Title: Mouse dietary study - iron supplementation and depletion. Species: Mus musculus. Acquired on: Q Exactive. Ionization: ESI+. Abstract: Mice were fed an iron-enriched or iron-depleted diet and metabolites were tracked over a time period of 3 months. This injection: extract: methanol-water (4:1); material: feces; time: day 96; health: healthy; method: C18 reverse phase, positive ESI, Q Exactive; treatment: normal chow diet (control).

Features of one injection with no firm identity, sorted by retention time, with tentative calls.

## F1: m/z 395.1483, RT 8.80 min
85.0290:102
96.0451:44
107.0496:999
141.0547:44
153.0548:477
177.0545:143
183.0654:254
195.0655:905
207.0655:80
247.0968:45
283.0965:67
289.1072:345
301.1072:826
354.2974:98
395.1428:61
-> [M+H]+ of C23H22O6; best candidate, uncertain: COc1cc(O)c(Cc2ccccc2O)c(O)c1C(=O)CCc1ccc(O)cc1. Likely class: Diarylheptanoids. (p = 0.59).
Peak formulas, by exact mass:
85.0290 = C4H5O2+
107.0496 = C7H7O+
141.0547 = C7H9O3+
153.0548 = C8H9O3+
177.0545 = C10H9O3+
183.0654 = C9H11O4+
195.0655 = C10H11O4+
207.0655 = C11H11O4+
247.0968 = C14H15O4+
283.0965 = C17H15O4+
289.1072 = C16H17O5+
301.1072 = C17H17O5+
Chance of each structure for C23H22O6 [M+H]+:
COc1cc(O)c(Cc2ccccc2O)c(O)c1C(=O)CCc1ccc(O)cc1: 59%
something else: 41%

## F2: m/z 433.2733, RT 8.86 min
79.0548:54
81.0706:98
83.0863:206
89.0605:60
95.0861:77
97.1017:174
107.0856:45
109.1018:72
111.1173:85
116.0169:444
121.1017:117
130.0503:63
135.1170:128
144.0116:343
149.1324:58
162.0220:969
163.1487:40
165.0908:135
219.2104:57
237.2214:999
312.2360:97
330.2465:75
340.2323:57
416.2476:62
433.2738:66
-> Tentative composition C21H41N2O5S+. (p = 0.69).
Peak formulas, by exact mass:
79.0548 = C6H7+
81.0706 = C6H9+
83.0863 = C6H11+
95.0861 = C7H11+
97.1017 = C7H13+
107.0856 = C8H11+
109.1018 = C8H13+
111.1173 = C8H15+
116.0169 = C4H6NOS+
121.1017 = C9H13+
130.0503 = C5H8NO3+
135.1170 = C10H15+
144.0116 = C5H6NO2S+
149.1324 = C11H17+
162.0220 = C5H8NO3S+
163.1487 = C12H19+
165.0908 = C10H13O2+
219.2104 = C16H27+
237.2214 = C16H29O+
312.2360 = C18H34NOS+
330.2465 = C18H36NO2S+
340.2323 = C19H34NO2S+
416.2476 = C21H38NO5S+
433.2738 = C21H41N2O5S+ precursor
Chance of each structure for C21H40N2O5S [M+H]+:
CCCCCCCCCCCCCC(O)CC(=O)NC(CS)C(=O)NCC(=O)O (in silico): 18%
something else: 82%

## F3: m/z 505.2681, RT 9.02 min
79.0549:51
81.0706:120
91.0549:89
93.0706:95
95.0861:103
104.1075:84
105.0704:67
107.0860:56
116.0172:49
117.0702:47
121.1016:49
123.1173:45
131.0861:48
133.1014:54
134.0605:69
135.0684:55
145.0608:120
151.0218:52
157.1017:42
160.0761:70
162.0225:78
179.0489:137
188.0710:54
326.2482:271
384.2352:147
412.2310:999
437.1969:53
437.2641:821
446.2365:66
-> By mass alone: 145.0608 C5H9N2O3+, 133.1014 C10H13+, 107.0860 C8H11+, 105.0704 C8H9+, 104.1075 C5H14NO+, 95.0861 C7H11+, 93.0706 C7H9+, 91.0549 C7H7+, 81.0706 C6H9+, 79.0549 C6H7+.

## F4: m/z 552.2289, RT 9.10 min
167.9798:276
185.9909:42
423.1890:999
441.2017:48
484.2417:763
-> Tentative formulas, best first: C20H40N3NaO11P+ 0.14.

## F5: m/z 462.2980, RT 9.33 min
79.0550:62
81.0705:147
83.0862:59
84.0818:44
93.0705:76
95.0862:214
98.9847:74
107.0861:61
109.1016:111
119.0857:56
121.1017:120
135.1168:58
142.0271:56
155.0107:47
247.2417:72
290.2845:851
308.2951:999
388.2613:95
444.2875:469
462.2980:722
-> Likely the lipid LPE O-18:3 (C23H44NO6P, [M+H]+). (p = 0.83).
Peak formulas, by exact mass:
79.0550 = C6H7+
81.0705 = C6H9+
83.0862 = C6H11+
84.0818 = C5H10N+
93.0705 = C7H9+
95.0862 = C7H11+
98.9847 = H4O4P+
107.0861 = C8H11+
109.1016 = C8H13+
119.0857 = C9H11+
121.1017 = C9H13+
135.1168 = C10H15+
142.0271 = C2H9NO4P+
155.0107 = C3H8O5P+
247.2417 = C18H31+
290.2845 = C20H36N+
308.2951 = C20H38NO+
388.2613 = C20H39NO4P+
444.2875 = C23H43NO5P+
462.2980 = C23H45NO6P+ precursor

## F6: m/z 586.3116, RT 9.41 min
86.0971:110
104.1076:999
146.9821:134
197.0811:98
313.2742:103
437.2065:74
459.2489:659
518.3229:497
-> By mass alone: 104.1076 C5H14NO+, 86.0971 C5H12N+. Tentative formulas, best first: C27H50NNaO9P+ 0.23.

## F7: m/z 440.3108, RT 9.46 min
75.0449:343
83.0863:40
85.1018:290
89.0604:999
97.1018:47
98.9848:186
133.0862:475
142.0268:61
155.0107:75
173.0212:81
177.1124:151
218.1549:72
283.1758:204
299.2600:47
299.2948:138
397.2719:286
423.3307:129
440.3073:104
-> By mass alone: 133.0862 C6H13O3+, 89.0604 C4H9O2+, 85.1018 C6H13+, 75.0449 C3H7O2+. Tentative formulas, best first: C23H42N3O5+ 0.17.

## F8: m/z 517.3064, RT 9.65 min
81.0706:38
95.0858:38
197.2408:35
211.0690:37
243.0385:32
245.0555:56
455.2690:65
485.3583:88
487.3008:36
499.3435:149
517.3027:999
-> By mass alone: 95.0858 C7H11+, 81.0706 C6H9+.

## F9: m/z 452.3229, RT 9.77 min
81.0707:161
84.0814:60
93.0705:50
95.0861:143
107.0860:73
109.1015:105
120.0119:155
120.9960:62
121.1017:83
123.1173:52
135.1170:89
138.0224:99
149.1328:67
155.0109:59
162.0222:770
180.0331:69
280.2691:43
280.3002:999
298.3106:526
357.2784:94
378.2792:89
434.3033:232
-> By mass alone: 149.1328 C11H17+, 135.1170 C10H15+, 123.1173 C9H15+, 121.1017 C9H13+, 109.1015 C8H13+, 107.0860 C8H11+, 95.0861 C7H11+, 93.0705 C7H9+, 84.0814 C5H10N+, 81.0707 C6H9+.

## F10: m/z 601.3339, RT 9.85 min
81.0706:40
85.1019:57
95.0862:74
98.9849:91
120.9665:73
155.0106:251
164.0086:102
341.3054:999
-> Likely the lipid LPI 18:0 (C27H53O12P, [M+H]+). (p = 0.75).
Peak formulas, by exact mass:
81.0706 = C6H9+
85.1019 = C6H13+
95.0862 = C7H11+
98.9849 = H4O4P+
155.0106 = C3H8O5P+
341.3054 = C21H41O3+

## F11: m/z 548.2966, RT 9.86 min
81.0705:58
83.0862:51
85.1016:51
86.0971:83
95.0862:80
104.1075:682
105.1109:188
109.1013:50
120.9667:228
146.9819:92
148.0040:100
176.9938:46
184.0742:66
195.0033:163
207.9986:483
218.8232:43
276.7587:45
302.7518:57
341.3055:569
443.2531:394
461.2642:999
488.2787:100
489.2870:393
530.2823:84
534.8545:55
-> A weak lead: LPS 18:0, C24H48NO9P, [M+Na]+. (p = 0.65).
Peak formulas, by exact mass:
81.0705 = C6H9+
83.0862 = C6H11+
85.1016 = C6H13+
86.0971 = C5H12N+
95.0862 = C7H11+
104.1075 = C5H14NO+
109.1013 = C8H13+
146.9819 = C2H5NaO4P+
176.9938 = C3H7NaO5P+
195.0033 = C3H9NaO6P+
207.9986 = C3H8NNaO6P+
341.3055 = C21H41O3+
461.2642 = C21H43NaO7P+
488.2787 = C24H43NO7P+
489.2870 = C24H44NO7P+•

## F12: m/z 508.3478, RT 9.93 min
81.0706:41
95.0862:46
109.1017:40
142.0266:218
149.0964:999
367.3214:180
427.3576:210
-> Tentative formulas, best first: C25H50NO9+ 0.65; C29H50NO4S+ 0.15. If right, neutral C25H46O9, [M+NH4]+. Under C25H50NO9+: main product ions: 367.3214 C23H43O3+, 149.0964 C10H13O+, 109.1017 C8H13+, 95.0862 C7H11+, 81.0706 C6H9+.

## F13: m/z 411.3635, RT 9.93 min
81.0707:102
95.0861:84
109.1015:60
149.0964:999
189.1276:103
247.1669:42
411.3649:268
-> C29H47O+; most likely C29H46O as [M+H]+. No structure assigned. (p = 0.80).
Peak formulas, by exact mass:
81.0707 = C6H9+
95.0861 = C7H11+
109.1015 = C8H13+
149.0964 = C10H13O+
189.1276 = C13H17O+
411.3649 = C29H47O+ precursor
Chance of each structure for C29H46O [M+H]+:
CC(C)=CCCC(C)CCCC(C)=CCCC1(C)CCc2cc(C)c(C)c(C)c2O1: 13%
CC(C)=CCCC(C)=CCCC(C)CCCC1(C)CCc2c(C)cc(C)c(C)c2O1 (in silico): 7%
something else: 80%

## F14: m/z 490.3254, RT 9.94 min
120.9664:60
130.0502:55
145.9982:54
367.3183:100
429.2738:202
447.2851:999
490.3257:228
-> Likely the lipid LPE O-18:0 (C23H50NO6P, [M+Na]+). (p = 0.83).
Peak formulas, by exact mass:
130.0502 = C5H8NO3+
145.9982 = C2H6NNaO3P+
367.3183 = C21H44NaO3+
429.2738 = C21H43NaO5P+
447.2851 = C21H45NaO6P+
490.3257 = C23H50NNaO6P+ precursor

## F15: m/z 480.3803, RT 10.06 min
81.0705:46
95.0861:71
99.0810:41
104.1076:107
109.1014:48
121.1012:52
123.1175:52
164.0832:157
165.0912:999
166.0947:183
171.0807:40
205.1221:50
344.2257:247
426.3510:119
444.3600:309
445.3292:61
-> Tentative composition C27H50N3O4+. (p = 0.56).
Peak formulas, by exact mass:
81.0705 = C6H9+
95.0861 = C7H11+
99.0810 = C6H11O+
104.1076 = C5H14NO+
109.1014 = C8H13+
121.1012 = C9H13+
123.1175 = C9H15+
164.0832 = C8H10N3O+
165.0912 = C10H13O2+
171.0807 = C12H11O+
205.1221 = C13H17O2+
426.3510 = C27H44N3O+
444.3600 = C27H46N3O2+

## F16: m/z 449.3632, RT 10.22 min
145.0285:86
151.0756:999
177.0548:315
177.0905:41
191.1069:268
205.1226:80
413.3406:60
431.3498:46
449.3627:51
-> Tentative composition C28H49O4+. (p = 0.68).
Peak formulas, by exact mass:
145.0285 = C9H5O2+
151.0756 = C9H11O2+
177.0548 = C10H9O3+
191.1069 = C12H15O2+
205.1226 = C13H17O2+
449.3627 = C28H49O4+ precursor
